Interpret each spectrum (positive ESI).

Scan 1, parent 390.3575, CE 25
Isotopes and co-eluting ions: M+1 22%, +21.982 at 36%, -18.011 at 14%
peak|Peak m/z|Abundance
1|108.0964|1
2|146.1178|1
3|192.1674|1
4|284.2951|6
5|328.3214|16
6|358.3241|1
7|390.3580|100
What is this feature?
Ion formula probably C22H48NO4+. Eluted at 1.3 min.

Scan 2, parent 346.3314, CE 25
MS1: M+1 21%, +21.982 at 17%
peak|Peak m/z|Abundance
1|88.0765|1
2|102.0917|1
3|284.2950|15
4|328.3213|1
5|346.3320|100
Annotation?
The ion is C20H44NO3+. Eluted at 1.4 min.

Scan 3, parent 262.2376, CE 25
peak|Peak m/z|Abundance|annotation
1|88.0764|1|C4H10NO+ (loss of C10H22O2)
2|102.0919|1|C5H12NO+ (loss of C9H20O2)
3|118.0867|1|C5H12NO2+ (loss of C9H20O)
4|122.0816|2|C4H12NO3+ (loss of C10H20)
5|200.2011|13|C12H26NO+ (loss of C2H6O2)
6|214.2167|8|C13H28NO+ (loss of CH4O2)
7|244.2272|2|
8|262.2379|100|precursor
What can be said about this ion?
Tentatively 2-[2-(2-hydroxyethoxy)ethyl-octylamino]ethanol, CCCCCCCCN(CCO)CCOCCO (C14H31NO3, [M+H]+). Class: Organonitrogen compounds. This scan alone may not settle the call. Confidence 0.62. Eluted at 0.9 min.
Chance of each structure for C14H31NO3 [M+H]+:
- 2-[2-(2-hydroxyethoxy)ethyl-octylamino]ethanol, CCCCCCCCN(CCO)CCOCCO 0.62
- other 0.38

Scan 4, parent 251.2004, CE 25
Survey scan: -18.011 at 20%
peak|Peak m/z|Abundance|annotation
1|81.0706|22|C6H9+ (loss of C10H18O2)
2|95.0862|26|C7H11+ (loss of C9H16O2)
3|97.0656|18|C6H9O+ (loss of C10H18O)
4|107.0861|20|C8H11+ (loss of C8H16O2)
5|119.0858|17|C9H11+ (loss of C7H16O2)
6|121.1017|26|C9H13+ (loss of C7H14O2)
7|127.1123|16|C8H15O+ (loss of C8H12O)
8|133.1016|20|C10H13+ (loss of C6H14O2)
9|147.1169|18|C11H15+ (loss of C5H12O2)
10|215.1799|34|C16H23+ (loss of 2 H2O)
11|223.9773|20|
12|233.1905|36|C16H25O+ (loss of H2O)
13|241.9872|82|
14|251.2009|100|precursor
Best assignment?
The ion is C16H27O2+. Confidence 0.91. Eluted at 1.4 min.

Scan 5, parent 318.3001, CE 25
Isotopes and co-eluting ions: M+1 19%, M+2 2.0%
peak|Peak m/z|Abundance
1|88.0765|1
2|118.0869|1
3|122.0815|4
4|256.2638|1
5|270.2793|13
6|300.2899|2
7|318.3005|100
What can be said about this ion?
The ion is C18H40NO3+. Eluted at 1.4 min.

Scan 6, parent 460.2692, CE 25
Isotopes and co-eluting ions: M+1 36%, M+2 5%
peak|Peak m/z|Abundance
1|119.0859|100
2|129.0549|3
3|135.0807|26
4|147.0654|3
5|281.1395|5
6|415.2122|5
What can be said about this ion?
Candidate ion formulas, none certain: C26H38NO6+ (score 0.87, explains 100%). Assuming C26H38NO6+: assigned ions: 415.2122 C24H31O6+, 281.1395 C15H21O5+, 135.0807 C9H11O+, 119.0859 C9H11+. Eluted at 1.3 min.

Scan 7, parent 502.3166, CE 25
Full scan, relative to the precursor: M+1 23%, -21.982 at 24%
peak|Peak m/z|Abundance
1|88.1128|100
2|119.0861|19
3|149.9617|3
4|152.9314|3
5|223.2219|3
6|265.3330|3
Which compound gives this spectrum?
Low-mass fragments fit 119.0861 C9H11+, 88.1128 C5H14N+. Candidate ion formulas, none certain: C29H44NO6+ (score 0.84, explains 68%). Eluted at 1.3 min.

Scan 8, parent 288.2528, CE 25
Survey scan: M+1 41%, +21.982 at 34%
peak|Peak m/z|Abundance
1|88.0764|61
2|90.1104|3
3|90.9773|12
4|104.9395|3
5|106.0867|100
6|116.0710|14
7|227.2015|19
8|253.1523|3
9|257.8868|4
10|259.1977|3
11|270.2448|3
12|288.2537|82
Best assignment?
Low-mass fragments fit 116.0710 C5H10NO2+, 106.0867 C4H12NO2+, 88.0764 C4H10NO+. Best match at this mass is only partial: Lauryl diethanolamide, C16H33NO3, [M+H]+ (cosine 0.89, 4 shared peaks). Eluted at 1.3 min.

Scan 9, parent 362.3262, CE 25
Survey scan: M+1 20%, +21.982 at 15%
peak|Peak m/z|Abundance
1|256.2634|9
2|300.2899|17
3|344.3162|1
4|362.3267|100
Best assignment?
The ion is C20H44NO4+. Eluted at 1.1 min.

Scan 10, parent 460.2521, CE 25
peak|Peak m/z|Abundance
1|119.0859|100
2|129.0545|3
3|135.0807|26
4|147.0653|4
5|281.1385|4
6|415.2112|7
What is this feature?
Low-mass fragments fit 135.0807 C9H11O+, 119.0859 C9H11+. The spectrum may be mixed. Eluted at 1.2 min.

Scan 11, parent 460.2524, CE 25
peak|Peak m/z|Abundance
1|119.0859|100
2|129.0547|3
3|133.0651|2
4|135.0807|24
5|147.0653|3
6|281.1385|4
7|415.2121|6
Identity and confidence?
Low-mass fragments fit 135.0807 C9H11O+, 119.0859 C9H11+. The spectrum may be mixed. Eluted at 1.1 min.

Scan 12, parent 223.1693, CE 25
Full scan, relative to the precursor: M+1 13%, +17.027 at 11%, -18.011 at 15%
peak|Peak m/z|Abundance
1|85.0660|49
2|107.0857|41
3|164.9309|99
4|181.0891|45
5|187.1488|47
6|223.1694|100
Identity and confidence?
Ion formula probably C14H23O2+. Eluted at 0.7 min.

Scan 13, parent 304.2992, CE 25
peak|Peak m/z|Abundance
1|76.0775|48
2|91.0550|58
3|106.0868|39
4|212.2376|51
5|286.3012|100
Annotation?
The ion is C21H38N+. This scan alone may not settle the call. The spectrum may be mixed. Eluted at 1.3 min.

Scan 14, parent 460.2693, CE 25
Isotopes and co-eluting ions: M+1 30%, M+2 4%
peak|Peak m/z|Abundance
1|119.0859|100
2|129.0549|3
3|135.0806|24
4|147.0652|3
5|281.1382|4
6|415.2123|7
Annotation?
Candidate ion formulas, none certain: C26H38NO6+ (score 0.89, explains 80%). Assuming C26H38NO6+: fragments: 415.2123 C24H31O6+, 135.0806 C9H11O+, 119.0859 C9H11+. Eluted at 1.4 min.

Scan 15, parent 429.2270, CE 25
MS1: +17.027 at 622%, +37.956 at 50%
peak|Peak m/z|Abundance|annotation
1|119.0859|56|C9H11+
2|133.1014|100|C10H13+
Best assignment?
Ion C25H33O6+, likely [M+H]+ of C25H32O6; structure open. Confidence 0.72. Eluted at 1.2 min.

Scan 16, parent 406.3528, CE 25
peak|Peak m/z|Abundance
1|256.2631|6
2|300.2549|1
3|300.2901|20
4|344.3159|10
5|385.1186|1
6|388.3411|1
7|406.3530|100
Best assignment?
Ion formula probably C22H48NO5+. Eluted at 1.1 min.

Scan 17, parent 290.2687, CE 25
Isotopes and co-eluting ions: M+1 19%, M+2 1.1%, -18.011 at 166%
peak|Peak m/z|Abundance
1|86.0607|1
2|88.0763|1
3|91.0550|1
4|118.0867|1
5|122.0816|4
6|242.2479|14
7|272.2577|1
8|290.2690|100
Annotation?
Ion C16H36NO3+, likely [M+H]+ of C16H35NO3; structure open. Eluted at 1.2 min.

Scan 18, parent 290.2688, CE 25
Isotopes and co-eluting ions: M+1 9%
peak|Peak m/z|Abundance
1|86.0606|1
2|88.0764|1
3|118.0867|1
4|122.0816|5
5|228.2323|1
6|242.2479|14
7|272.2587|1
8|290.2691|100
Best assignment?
Ion C16H36NO3+, likely [M+H]+ of C16H35NO3; structure open. Eluted at 1.1 min.

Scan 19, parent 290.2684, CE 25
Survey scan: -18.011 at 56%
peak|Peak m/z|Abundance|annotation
1|87.0232|3|
2|91.0549|43|C7H7+ (loss of C9H29NO3)
3|122.0817|4|C4H12NO3+ (loss of C12H24)
4|154.1221|2|
5|198.2222|10|C13H28N+ (loss of C3H8O3)
6|228.2318|3|
7|242.2479|15|
8|268.0540|2|
9|290.2713|100|precursor
Annotation?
Ion formula probably C16H36NO3+. This scan alone may not settle the call. Confidence 0.88. Eluted at 1.3 min.
Chance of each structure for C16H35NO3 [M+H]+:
- N,N-bis(2-hydroxyethyl)dodecan-1-amine oxide, CCCCCCCCCCCC[N+]([O-])(CCO)CCO 0.30
- other 0.70

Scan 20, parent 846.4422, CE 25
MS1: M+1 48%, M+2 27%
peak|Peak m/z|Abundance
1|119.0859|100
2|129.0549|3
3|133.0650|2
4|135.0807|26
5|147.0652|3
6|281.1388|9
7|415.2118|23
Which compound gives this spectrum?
Low-mass fragments fit 135.0807 C9H11O+, 119.0859 C9H11+. Eluted at 1.1 min.

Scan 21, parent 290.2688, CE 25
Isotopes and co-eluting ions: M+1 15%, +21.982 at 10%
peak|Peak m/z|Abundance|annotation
1|88.0763|1|C4H10NO+
2|102.0919|1|C5H12NO+ (loss of C11H24O2)
3|159.0280|2|
4|228.2324|20|C14H30NO+ (loss of C2H6O2)
5|272.2588|2|C16H34NO2+ (loss of H2O)
6|290.2692|100|precursor
Annotation?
Ion C16H36NO3+, likely [M+H]+ of C16H35NO3; structure open. Confidence 0.81. Eluted at 0.8 min.
Chance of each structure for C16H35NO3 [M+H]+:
- N,N-bis(2-hydroxyethyl)dodecan-1-amine oxide, CCCCCCCCCCCC[N+]([O-])(CCO)CCO 0.23
- 2-[decyl-[2-(2-hydroxyethoxy)ethyl]amino]ethanol, CCCCCCCCCCN(CCO)CCOCCO 0.21
- 1-[bis(2-hydroxyethyl)amino]dodecan-2-ol, CCCCCCCCCCC(O)CN(CCO)CCO 0.05
- other 0.51

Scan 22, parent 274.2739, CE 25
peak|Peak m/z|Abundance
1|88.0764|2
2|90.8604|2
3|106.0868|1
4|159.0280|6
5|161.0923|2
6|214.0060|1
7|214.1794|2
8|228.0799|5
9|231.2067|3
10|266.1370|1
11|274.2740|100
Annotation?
Ion formula probably C16H36NO2+. This scan alone may not settle the call. Eluted at 0.8 min.

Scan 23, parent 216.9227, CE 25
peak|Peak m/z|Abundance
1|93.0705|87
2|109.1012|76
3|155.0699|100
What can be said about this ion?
Probably not a sample metabolite as such: salt cluster ion, C2H2O4ClNa4+. This scan alone may not settle the call. Confidence 0.95. The spectrum may be mixed. Eluted at 0.7 min.

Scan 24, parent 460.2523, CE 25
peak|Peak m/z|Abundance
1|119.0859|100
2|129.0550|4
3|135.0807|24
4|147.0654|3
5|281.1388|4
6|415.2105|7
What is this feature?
Low-mass fragments fit 135.0807 C9H11O+, 119.0859 C9H11+. The spectrum may be mixed. Eluted at 1.4 min.

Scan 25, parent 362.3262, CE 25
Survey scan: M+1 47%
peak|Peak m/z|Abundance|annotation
1|170.8676|2|
2|214.9943|3|
3|256.2644|4|C16H34NO+ (loss of C4H10O3)
4|270.2809|4|C17H36NO+ (loss of C3H8O3)
5|300.2920|6|C18H38NO2+ (loss of C2H6O2)
6|362.3268|100|precursor
Identity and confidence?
Ion formula probably C20H44NO4+. Confidence 0.87. Eluted at 1.3 min.
Chance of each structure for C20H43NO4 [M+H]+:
- CCCCCCCCCCCCN(CCOCCO)CCOCCO 0.12
- other 0.88

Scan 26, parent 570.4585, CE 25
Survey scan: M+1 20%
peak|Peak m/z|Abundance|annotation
1|89.0604|44|C4H9O2+
2|133.0861|100|C6H13O3+
3|146.0483|33|
4|177.1124|53|C8H17O4+
5|182.9190|31|
6|186.9956|34|
Annotation?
Ion C29H64NO9+, likely [M+NH4]+ of C29H60O9; structure open. Confidence 0.83. Eluted at 0.7 min.
Chance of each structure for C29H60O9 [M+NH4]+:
- CCCCCCCCCCCCCOCCOCCOCCOCCOCCOCCOCCOCCO 0.30
- CCCCCCCCCCCC(C)OCCOCCOCCOCCOCCOCCOCCOCCO 0.05
- CC(C)CCCCCCCCCCOCCOCCOCCOCCOCCOCCOCCOCCO 0.04
- other 0.61

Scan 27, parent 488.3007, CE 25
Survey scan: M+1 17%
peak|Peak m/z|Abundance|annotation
1|89.0605|27|
2|119.0860|100|C9H11+
3|121.0653|17|C8H9O+
4|133.0860|33|
5|135.0806|24|C9H11O+
6|165.0907|16|
7|177.1132|14|
8|225.2858|12|
9|337.9963|12|
10|458.8454|15|
Annotation?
The ion is C28H42NO6+. This scan alone may not settle the call. Confidence 0.94. Eluted at 1.3 min.

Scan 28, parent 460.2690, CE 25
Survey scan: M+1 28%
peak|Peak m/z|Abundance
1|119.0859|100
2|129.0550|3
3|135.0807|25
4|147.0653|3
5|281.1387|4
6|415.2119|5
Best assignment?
Low-mass fragments fit 135.0807 C9H11O+, 119.0859 C9H11+. Eluted at 0.9 min.

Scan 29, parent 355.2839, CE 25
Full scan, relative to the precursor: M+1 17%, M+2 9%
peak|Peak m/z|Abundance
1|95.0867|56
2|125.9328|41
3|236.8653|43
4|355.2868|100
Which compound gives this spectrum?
Ion formula probably C21H39O4+. Eluted at 0.7 min.

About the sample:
Source: Homo sapiens
MS platform: Thermo Q Exactive Orbitrap
Run details: blank or medium control
This injection: genotype: control shRNA (shNC); method: positive ion mode; material: renal cancer cells; medium: DMEM with 10% fetal bovine serum; extract: methanol-chloroform lipid extraction; strain: RCC4
Title: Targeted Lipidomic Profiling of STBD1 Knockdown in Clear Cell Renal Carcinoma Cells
